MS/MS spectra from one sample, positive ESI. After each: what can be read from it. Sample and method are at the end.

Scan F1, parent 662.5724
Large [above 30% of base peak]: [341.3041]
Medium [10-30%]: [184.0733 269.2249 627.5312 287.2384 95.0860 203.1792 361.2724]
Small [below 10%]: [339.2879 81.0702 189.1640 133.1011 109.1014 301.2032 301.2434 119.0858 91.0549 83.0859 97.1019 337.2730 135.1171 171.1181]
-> Best ion formula, uncertain: C41H76NO5+. Retention 20.7 min. Energy setting: 25.

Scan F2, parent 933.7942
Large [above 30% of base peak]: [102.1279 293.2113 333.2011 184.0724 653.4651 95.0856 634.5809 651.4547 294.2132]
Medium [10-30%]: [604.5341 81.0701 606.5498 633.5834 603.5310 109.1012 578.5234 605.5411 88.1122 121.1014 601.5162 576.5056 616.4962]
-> Fragments with one fitting formula: 121.1014 C9H13+, 109.1012 C8H13+, 102.1279 C6H16N+, 95.0856 C7H11+, 88.1122 C5H14N+, 81.0701 C6H9+. Formula: undetermined. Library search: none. The spectrum may be mixed. Retention 20.8 min. Energy setting: 25.

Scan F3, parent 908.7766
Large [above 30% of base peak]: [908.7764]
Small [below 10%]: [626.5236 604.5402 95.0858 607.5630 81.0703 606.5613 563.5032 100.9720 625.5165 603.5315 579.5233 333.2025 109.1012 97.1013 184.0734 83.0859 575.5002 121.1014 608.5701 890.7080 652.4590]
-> Best ion formula, uncertain: C57H104NaO6+. Retention 20.9 min. Energy setting: 25.

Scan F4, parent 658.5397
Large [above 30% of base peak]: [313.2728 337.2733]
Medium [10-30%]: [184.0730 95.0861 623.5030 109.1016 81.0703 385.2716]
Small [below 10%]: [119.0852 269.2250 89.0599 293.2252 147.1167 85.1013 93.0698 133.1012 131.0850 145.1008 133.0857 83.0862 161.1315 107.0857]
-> Ion formula C41H72NO5+; adduct and structure open. Retention 20.9 min. Energy setting: 25.

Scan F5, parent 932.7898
Large [above 30% of base peak]: [102.1280 293.2103 605.5537 [C39H73O4+] 633.5939 603.5343 [C39H71O4+] 95.0857 [C7H11+]]
Medium [10-30%]: [81.0704 [C6H9+] 184.0730 [C9H12O4+•] 577.5165 631.5649 [C41H75O4+] 109.1016 [C8H13+] 604.5345 615.4924 631.4808 [C38H65NO6+•] 83.0859 [C6H11+] 632.5649 [C40H74NO4+] 88.1123 135.1162 [C10H15+] 265.2515 97.1011 [C7H13+] 575.4987 635.5846]
-> Best ion formula, uncertain: C57H106NO8+. (p = 0.56) The spectrum may be mixed. Retention 20.9 min. Energy setting: 25.

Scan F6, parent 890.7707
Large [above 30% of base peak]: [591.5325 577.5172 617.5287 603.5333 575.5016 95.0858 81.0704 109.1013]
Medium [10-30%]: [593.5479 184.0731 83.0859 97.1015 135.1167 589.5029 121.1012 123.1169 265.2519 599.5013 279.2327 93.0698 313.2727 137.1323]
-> Ion formula C55H102NO7+; adduct and structure open. What was isolated is the M+2 isotope of that ion. Retention 20.9 min. Energy setting: 25.

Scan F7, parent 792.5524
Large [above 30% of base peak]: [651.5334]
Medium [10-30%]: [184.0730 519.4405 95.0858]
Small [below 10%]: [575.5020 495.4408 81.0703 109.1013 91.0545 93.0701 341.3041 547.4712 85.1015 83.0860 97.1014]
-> Ion formula C45H79NO8P+; adduct and structure open. Retention 20.9 min. Energy setting: 25.

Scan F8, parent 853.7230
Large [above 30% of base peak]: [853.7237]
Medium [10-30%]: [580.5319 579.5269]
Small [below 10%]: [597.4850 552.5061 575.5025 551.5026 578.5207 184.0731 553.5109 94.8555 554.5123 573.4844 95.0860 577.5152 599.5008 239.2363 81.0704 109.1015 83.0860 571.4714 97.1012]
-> Best ion formula, uncertain: C53H98NaO6+. Retention 20.9 min. Energy setting: 25.

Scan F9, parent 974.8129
Large [above 30% of base peak]: [102.1280 88.1124 629.5490 [C41H73O4+] 226.9512 95.0858 [C7H11+] 81.0704 [C6H9+] 906.7584 [C58H100NO6+ (loss of C5H8)] 430.9128 362.9239 627.5328]
Medium [10-30%]: [677.5526 [C45H73O4+] 131.0852 [C10H11+] 121.1011 [C9H13+] 109.1011 [C8H13+] 653.5454 601.5168 107.0857 [C8H11+] 675.5277 91.0544 [C7H7+] 135.1166 [C10H15+] 93.0701 [C7H9+] 119.0857 [C9H11+]]
-> Best ion formula, uncertain: C63H108NO6+. Class: Glycerolipids. This scan alone may not settle the call. (p = 0.78). Retention 20.9 min. Energy setting: 25.

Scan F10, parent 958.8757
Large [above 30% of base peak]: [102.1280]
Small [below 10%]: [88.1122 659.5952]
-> Fragments with one fitting formula: 102.1280 C6H16N+, 88.1122 C5H14N+. Formula: undetermined. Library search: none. Retention 20.9 min. Energy setting: 25.

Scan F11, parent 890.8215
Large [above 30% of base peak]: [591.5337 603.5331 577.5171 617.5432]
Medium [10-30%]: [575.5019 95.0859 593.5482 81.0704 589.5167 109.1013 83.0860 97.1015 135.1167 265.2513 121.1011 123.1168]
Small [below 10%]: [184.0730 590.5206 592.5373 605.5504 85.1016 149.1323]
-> Fragments with one fitting formula: 149.1323 C11H17+, 135.1167 C10H15+, 123.1168 C9H15+, 121.1011 C9H13+, 109.1013 C8H13+, 97.1015 C7H13+, 95.0859 C7H11+, 85.1016 C6H13+, 83.0860 C6H11+, 81.0704 C6H9+. Formula: undetermined. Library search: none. Retention 20.9 min. Energy setting: 25.

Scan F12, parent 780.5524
Large [above 30% of base peak]: [184.0729]
Medium [10-30%]: [597.4845 146.9814 [C2H5NaO4P+] 780.5513 [C42H80NNaO8P+ (precursor)]]
Small [below 10%]: [86.0968 [C5H12N+] 721.4767 [C39H71NaO8P+ (loss of C3H9N)] 575.5024]
-> Best ion formula, uncertain: C42H80NNaO8P+. Class: Glycerophospholipids. (p = 0.62). Retention 20.9 min. Energy setting: 25.

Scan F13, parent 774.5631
Large [above 30% of base peak]: [184.0730 [C5H15NO4P+]]
Small [below 10%]: [774.5660 [C42H81NO9P+ (precursor)]]
-> Ion C42H81NO9P+, likely [M+H]+ of C42H80NO9P; structure open. Class: Glycerophospholipids. (p = 0.85). Retention 21.0 min. Energy setting: 25.

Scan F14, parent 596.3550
Large [above 30% of base peak]: [184.0731 [C5H15NO4P+]]
Medium [10-30%]: [596.3497]
Small [below 10%]: [455.3336]
-> Best ion formula, uncertain: C28H55NO10P+. Class: Glycerophospholipids. (p = 0.87). Retention 21.0 min. Energy setting: 25.

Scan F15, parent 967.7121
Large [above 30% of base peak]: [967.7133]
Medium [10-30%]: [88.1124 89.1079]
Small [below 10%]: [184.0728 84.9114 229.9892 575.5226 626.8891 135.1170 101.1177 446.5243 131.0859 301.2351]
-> Fragments with one fitting formula: 135.1170 C10H15+, 131.0859 C10H11+, 89.1079 C4H13N2+, 88.1124 C5H14N+. Formula: undetermined. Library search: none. Retention 21.0 min. Energy setting: 25.

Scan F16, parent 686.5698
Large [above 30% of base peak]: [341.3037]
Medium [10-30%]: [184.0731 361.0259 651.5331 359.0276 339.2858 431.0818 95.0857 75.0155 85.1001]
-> Best ion formula, uncertain: C43H76NO5+. This scan alone may not settle the call. Retention 21.0 min. Energy setting: 25.

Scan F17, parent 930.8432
Large [above 30% of base peak]: [293.2104 603.5347 [C39H71O4+] 631.5661 [C41H75O4+] 631.4823]
Medium [10-30%]: [601.5181 [C39H69O4+] 95.0858 [C7H11+] 81.0703 [C6H9+] 275.2004 [C18H27O2+] 109.1013 [C8H13+] 575.5026 [C37H67O4+] 83.0859 [C6H11+] 633.5778 135.1165 [C10H15+] 184.0731 [C9H12O4+•] 97.1014 [C7H13+] 102.1279 629.4527 602.5161 [C38H68NO4+] 123.1165 [C9H15+] 265.2515 613.4810 339.2882]
-> Best ion formula, uncertain: C59H112NO6+. This scan alone may not settle the call. (p = 0.71). Retention 21.1 min. Energy setting: 25.

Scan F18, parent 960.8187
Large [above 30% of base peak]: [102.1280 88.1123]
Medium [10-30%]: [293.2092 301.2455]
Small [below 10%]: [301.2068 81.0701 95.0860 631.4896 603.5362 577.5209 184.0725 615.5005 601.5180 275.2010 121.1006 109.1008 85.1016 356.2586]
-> Fragments with one fitting formula: 109.1008 C8H13+, 102.1280 C6H16N+, 95.0860 C7H11+, 88.1123 C5H14N+, 85.1016 C6H13+, 81.0701 C6H9+. Formula: undetermined. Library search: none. Retention 21.1 min. Energy setting: 25.

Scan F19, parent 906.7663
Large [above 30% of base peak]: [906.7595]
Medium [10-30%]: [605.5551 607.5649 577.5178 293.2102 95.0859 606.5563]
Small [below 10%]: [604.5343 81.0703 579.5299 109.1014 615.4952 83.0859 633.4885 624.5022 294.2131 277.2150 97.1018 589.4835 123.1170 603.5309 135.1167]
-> Fragments with one fitting formula: 135.1167 C10H15+, 123.1170 C9H15+, 109.1014 C8H13+, 97.1018 C7H13+, 95.0859 C7H11+, 83.0859 C6H11+, 81.0703 C6H9+. Formula: undetermined. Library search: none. Retention 21.1 min. Energy setting: 25.

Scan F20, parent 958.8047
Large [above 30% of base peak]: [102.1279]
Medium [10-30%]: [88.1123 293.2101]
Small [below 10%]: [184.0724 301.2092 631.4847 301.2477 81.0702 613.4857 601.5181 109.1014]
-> Fragments with one fitting formula: 102.1279 C6H16N+, 88.1123 C5H14N+, 81.0702 C6H9+. Formula: undetermined. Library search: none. Retention 21.1 min. Energy setting: 25.

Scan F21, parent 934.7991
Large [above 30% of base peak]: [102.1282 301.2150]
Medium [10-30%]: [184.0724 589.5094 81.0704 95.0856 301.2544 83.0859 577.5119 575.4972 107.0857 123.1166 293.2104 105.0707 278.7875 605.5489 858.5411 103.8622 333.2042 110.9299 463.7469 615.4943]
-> Fragments with one fitting formula: 123.1166 C9H15+, 107.0857 C8H11+, 105.0707 C8H9+, 102.1282 C6H16N+, 95.0856 C7H11+, 83.0859 C6H11+, 81.0704 C6H9+. Formula: undetermined. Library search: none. Retention 21.2 min. Energy setting: 25.

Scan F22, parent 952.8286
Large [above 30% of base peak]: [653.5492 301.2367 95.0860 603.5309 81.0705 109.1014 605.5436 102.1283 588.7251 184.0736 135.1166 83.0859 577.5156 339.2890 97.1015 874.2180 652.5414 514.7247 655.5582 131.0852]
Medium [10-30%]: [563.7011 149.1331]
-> Fragments with one fitting formula: 149.1331 C11H17+, 135.1166 C10H15+, 131.0852 C10H11+, 109.1014 C8H13+, 102.1283 C6H16N+, 97.1015 C7H13+, 95.0860 C7H11+, 83.0859 C6H11+, 81.0705 C6H9+. Formula: undetermined. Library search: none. Retention 21.2 min. Energy setting: 25.

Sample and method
Mass spectrometer: Thermo Q Exactive Plus Orbitrap
Method: positive mode, reversed phase C18
Run type: pooled QC
Sample: material: Liver; chromatography: Reversed phase; ACQUITY UPLC CSH C18 (100 x 2.1mm,1.7um)
Dataset: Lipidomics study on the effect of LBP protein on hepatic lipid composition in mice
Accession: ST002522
